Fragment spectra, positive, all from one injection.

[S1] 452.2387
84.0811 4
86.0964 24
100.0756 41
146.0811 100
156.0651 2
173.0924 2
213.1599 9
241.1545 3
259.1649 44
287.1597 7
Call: C22H34N3O7+; most likely C22H33N3O7 as [M+H]+. No structure assigned. Class: Carboxylic acids and derivatives. (p = 0.90). RT = 180 s.
Fragment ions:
- m/z 86.0964 C5H12N+
- m/z 100.0756 C5H10NO+
- m/z 146.0811 C6H12NO3+
- m/z 213.1599 C11H21N2O2+
- m/z 259.1649 C12H23N2O4+
- m/z 287.1597 C13H23N2O5+

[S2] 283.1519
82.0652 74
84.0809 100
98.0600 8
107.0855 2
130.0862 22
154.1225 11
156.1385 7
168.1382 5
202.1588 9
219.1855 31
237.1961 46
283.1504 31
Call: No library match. No formula scored well. Small ions: 154.1225 C9H16NO+, 130.0862 C6H12NO2+, 98.0600 C5H8NO+, 84.0809 C5H10N+, 82.0652 C5H8N+. RT = 177 s

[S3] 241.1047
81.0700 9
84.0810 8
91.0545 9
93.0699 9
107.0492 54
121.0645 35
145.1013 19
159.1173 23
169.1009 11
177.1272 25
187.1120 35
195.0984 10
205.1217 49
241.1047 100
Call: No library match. No formula scored well. Precursor loses CH2O2 to 195.0984. Small ions: 169.1009 C13H13+, 91.0545 C7H7+, 84.0810 C5H10N+, 81.0700 C6H9+. RT = 179 s

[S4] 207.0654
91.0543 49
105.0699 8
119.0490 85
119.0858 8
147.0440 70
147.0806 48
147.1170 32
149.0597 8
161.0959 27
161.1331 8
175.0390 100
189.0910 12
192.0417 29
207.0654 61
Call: [M+H-H2O]+ of C11H12O5, probably Sinapic acid, COc1cc(C=CC(=O)O)cc(OC)c1O. Class: Cinnamic acids and derivatives. (p = 0.85). RT = 177 s.
Fragment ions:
- m/z 91.0543 C7H7+ benzyl/tropylium
- m/z 105.0699 C8H9+
- m/z 119.0490 C8H7O+
- m/z 119.0858 C9H11+
- m/z 147.0440 C9H7O2+ coumaroyl acylium
- m/z 149.0597 C9H9O2+
- m/z 175.0390 C10H7O3+
- m/z 192.0417 C10H8O4+•
- m/z 207.0654 C11H11O4+ precursor
Structure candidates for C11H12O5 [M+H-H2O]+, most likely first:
- Sinapic acid, COc1cc(C=CC(=O)O)cc(OC)c1O (0.85)
- not listed (0.15)

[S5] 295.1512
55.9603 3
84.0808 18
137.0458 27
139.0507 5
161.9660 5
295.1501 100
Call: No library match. Tentative formulas, best first: C12H19N6O3+ 0.18. Small ions: 137.0458 C5H5N4O+, 84.0808 C5H10N+. RT = 179 s

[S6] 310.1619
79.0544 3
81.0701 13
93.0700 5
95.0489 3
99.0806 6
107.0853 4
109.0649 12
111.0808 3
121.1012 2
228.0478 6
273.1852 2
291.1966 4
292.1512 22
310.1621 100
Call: C14H25NNaO5+; most likely C14H25NO5 as [M+Na]+. No structure assigned. This ion alone may not settle the call. (p = 0.89). RT = 186 s.
Fragment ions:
- m/z 79.0544 C6H7+
- m/z 81.0701 C6H9+
- m/z 93.0700 C7H9+
- m/z 95.0489 C6H7O+
- m/z 99.0806 C6H11O+
- m/z 107.0853 C8H11+
- m/z 109.0649 C7H9O+
- m/z 111.0808 C7H11O+
- m/z 121.1012 C9H13+
- m/z 292.1512 C14H23NNaO4+
- m/z 310.1621 C14H25NNaO5+ precursor

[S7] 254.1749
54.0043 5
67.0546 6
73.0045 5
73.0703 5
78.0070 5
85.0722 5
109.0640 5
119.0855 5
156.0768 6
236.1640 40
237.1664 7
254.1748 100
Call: Tentative composition C14H24NO3+. (p = 0.90). RT = 180 s.
Fragment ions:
- m/z 67.0546 C5H7+
- m/z 109.0640 C7H9O+
- m/z 119.0855 C9H11+
- m/z 236.1640 C14H22NO2+
- m/z 254.1748 C14H24NO3+ precursor
Structure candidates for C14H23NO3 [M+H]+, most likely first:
- CC(C)(C)C1=CC(=N)C(O)(OO)C(C(C)(C)C)=C1 (0.14)
- COC1=CCC(C2CNCC2(C)C(C)O)C=C1O (0.03)
- not listed (0.83)

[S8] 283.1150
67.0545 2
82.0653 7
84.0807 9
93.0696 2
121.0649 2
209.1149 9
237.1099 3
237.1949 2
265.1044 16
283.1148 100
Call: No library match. No formula scored well. Precursor loses H2O to 265.1044, CH2O2 to 237.1099, C2H2O3 to 209.1149. Small ions: 121.0649 C8H9O+, 93.0696 C7H9+, 84.0807 C5H10N+, 82.0653 C5H8N+, 67.0545 C5H7+. RT = 183 s

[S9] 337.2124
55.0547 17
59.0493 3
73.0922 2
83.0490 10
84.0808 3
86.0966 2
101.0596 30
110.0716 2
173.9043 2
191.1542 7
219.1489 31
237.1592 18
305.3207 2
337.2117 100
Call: Tentative composition C18H29N2O4+. A better scan would help confirm this. (p = 0.72). RT = 182 s.
Fragment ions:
- m/z 55.0547 C4H7+
- m/z 59.0493 C3H7O+
- m/z 83.0490 C5H7O+
- m/z 84.0808 C5H10N+
- m/z 86.0966 C5H12N+
- m/z 101.0596 C5H9O2+
- m/z 191.1542 C12H19N2+
- m/z 219.1489 C13H19N2O+
- m/z 237.1592 C13H21N2O2+
- m/z 337.2117 C18H29N2O4+ precursor

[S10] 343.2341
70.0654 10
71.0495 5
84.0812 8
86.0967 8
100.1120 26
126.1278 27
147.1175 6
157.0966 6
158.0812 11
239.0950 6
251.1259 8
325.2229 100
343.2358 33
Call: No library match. Tentative formulas, best first: C16H31N4O4+ 0.78. The first would be C16H30N4O4 as [M+H]+. Assuming C16H31N4O4+: fragment formulas: 325.2229 C16H29N4O3+, 158.0812 C7H12NO3+, 157.0966 C7H13N2O2+, 147.1175 C11H15+, 126.1278 C8H16N+, 100.1120 C6H14N+, 86.0967 C5H12N+, 84.0812 C5H10N+, 71.0495 C4H7O+, 70.0654 C4H8N+. Precursor loses H2O to 325.2229. RT = 186 s

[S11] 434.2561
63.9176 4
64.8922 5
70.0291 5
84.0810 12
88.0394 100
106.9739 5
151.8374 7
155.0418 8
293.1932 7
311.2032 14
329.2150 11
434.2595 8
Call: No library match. Tentative formulas, best first: C21H40NO6S+ 0.77. The first would be C21H39NO6S as [M+H]+. Assuming C21H40NO6S+: fragment formulas: 329.2150 C18H33O3S+, 311.2032 C18H31O2S+, 293.1932 C18H29OS+, 88.0394 C3H6NO2+, 84.0810 C5H10N+, 70.0291 C3H4NO+. RT = 187 s

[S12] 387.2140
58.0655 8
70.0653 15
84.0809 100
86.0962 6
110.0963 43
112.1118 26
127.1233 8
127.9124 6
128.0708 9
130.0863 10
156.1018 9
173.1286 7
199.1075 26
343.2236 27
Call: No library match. Tentative formulas, best first: C19H27N6O3+ 0.17. Precursor loses CO2 to 343.2236. Small ions: 173.1286 C8H17N2O2+, 156.1018 C8H14NO2+, 130.0863 C6H12NO2+, 128.0708 C6H10NO2+, 127.1233 C7H15N2+, 112.1118 C7H14N+, 110.0963 C7H12N+, 86.0962 C5H12N+, 84.0809 C5H10N+, 70.0653 C4H8N+, 58.0655 C3H8N+. RT = 179 s

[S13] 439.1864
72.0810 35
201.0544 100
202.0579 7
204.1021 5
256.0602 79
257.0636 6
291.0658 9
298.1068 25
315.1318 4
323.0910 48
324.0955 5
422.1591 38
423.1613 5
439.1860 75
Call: C24H27N2O6+; most likely C24H26N2O6 as [M+H]+. No structure assigned. (p = 0.87). RT = 178 s.
Fragment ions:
- m/z 72.0810 C4H10N+
- m/z 201.0544 C12H9O3+
- m/z 204.1021 C12H14NO2+
- m/z 256.0602 C14H10NO4+
- m/z 291.0658 C18H11O4+
- m/z 298.1068 C17H16NO4+
- m/z 323.0910 C19H15O5+
- m/z 422.1591 C24H24NO6+
- m/z 439.1860 C24H27N2O6+ precursor

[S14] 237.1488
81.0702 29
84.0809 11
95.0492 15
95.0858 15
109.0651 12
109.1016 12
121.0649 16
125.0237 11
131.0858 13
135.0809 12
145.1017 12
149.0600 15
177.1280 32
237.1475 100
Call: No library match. No formula scored well. Precursor loses C2H4O2 to 177.1280. Small ions: 145.1017 C11H13+, 135.0809 C9H11O+, 131.0858 C10H11+, 125.0237 C6H5O3+, 121.0649 C8H9O+, 109.1016 C8H13+, 109.0651 C7H9O+, 95.0858 C7H11+, 95.0492 C6H7O+, 84.0809 C5H10N+, 81.0702 C6H9+. RT = 187 s

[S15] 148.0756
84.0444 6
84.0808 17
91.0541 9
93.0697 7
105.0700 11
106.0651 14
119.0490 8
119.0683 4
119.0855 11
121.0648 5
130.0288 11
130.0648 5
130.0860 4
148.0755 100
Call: Ion formula C9H10NO+; adduct and structure open. (p = 1.00). RT = 180 s.
Fragment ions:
- m/z 84.0444 C4H6NO+
- m/z 91.0541 C7H7+
- m/z 93.0697 C7H9+
- m/z 105.0700 C8H9+
- m/z 106.0651 C7H8N+
- m/z 119.0490 C8H7O+
- m/z 121.0648 C8H9O+
- m/z 130.0648 C9H8N+
- m/z 148.0755 C9H10NO+ precursor
Structure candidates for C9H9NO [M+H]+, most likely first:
- Indole-3-carbinol, OCc1c[nH]c2ccccc12 (0.07)
- O=C1CCc2ccccc2N1 (0.07)
- not listed (0.86)

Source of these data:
Organism or sample type: Mus musculus
MS platform: Q Exactive
Study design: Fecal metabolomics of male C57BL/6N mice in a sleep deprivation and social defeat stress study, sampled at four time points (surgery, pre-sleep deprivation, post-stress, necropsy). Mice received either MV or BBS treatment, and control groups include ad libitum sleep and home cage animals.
Treatment: MV
Strain: C57BL/6N
Time: necropsy
Material: stool
Sleep: sleep deprivation
Latitude and longitude as deposited: 42.06 N, 87.67 W
Extract: methanol-water (1:1)
Method: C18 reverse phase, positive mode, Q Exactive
Project: ONR Primary - Stool
